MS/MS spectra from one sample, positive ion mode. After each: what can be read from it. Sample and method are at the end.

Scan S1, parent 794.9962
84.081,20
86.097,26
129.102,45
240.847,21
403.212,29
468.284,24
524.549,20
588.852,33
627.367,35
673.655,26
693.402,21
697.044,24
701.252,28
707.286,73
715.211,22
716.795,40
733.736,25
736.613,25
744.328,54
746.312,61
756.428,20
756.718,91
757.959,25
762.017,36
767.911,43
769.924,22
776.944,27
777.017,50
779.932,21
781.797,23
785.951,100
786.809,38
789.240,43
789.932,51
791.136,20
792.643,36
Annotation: No confident match or formula. The spectrum may be mixed. Eluted at 7.5 min. Energy setting: 15.

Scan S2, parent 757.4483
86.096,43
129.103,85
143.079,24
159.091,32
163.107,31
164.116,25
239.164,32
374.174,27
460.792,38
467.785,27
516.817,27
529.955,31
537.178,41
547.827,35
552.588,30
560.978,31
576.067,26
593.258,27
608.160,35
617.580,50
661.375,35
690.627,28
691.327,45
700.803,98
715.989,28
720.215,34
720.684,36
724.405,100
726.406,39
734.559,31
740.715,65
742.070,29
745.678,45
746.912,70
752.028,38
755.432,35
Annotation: Losses from the precursor: CH5N to 726.406. The spectrum may be mixed. Eluted at 7.5 min. Energy setting: 15.

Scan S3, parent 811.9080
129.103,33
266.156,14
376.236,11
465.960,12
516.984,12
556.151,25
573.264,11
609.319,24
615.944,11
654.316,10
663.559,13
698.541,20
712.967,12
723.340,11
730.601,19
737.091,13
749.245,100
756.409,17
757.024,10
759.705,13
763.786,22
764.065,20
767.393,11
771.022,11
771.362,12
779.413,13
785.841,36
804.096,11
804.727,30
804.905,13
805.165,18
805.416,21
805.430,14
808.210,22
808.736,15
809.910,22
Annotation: Likely multiply charged ion. Another ion of the same compound would help confirm this. Confidence 0.90. The spectrum may be mixed. Eluted at 7.2 min. Energy setting: 15.

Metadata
MS platform: Waters SYNAPT G2-S
